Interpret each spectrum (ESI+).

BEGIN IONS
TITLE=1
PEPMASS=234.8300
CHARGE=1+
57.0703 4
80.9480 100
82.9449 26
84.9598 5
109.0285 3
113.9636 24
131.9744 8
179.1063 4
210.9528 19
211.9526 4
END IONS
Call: Reads as inorganic or metal-containing ion. Confidence 0.80. tR 82 s.

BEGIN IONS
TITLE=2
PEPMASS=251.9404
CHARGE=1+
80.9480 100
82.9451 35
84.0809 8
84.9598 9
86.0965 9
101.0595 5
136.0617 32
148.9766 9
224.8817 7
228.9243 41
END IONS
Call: Reads as inorganic or metal-containing ion. Confidence 0.80. tR 83 s.

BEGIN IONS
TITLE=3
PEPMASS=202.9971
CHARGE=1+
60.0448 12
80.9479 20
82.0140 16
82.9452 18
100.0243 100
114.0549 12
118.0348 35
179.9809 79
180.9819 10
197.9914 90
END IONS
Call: Probably not a sample metabolite as such: magnesium adduct ion, MgC4H7N2O4S+. Confidence 0.50. tR 95 s.

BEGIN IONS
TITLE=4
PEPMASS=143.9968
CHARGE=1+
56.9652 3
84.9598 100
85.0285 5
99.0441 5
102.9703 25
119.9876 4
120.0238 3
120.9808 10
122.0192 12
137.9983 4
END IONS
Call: Reads as inorganic or metal-containing ion. Confidence 0.80. tR 86 s.

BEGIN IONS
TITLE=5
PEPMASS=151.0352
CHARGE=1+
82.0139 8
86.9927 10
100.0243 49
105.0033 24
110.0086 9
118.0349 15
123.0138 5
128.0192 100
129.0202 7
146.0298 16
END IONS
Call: Probably not a sample metabolite as such: magnesium adduct ion, MgC5H7N2O2+. Confidence 0.79. tR 96 s.

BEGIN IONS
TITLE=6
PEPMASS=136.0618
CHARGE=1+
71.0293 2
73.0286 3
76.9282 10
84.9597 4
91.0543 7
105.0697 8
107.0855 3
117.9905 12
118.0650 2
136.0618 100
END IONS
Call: Ion formula probably C5H6N5+. tR 87 s.

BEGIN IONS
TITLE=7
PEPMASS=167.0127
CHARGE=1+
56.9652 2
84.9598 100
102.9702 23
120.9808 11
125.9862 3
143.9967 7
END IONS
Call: Probably not a sample metabolite as such: calcium adduct ion, CaC5H7N2O2+. Confidence 0.89. tR 104 s.

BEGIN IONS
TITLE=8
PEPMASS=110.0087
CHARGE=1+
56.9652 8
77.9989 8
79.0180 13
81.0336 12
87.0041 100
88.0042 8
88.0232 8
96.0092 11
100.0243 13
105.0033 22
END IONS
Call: Probably not a sample metabolite as such: magnesium adduct ion, MgC3H4NO2+. Confidence 0.94. tR 94 s.

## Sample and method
Source given for the study: environmental samples
Instrument: Q Exactive
Preparation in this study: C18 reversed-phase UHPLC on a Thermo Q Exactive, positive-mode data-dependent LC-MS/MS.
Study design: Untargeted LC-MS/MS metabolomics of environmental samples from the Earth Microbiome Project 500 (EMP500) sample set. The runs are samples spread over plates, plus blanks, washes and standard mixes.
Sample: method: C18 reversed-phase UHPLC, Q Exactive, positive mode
Title: EMP 500 Metabolomics
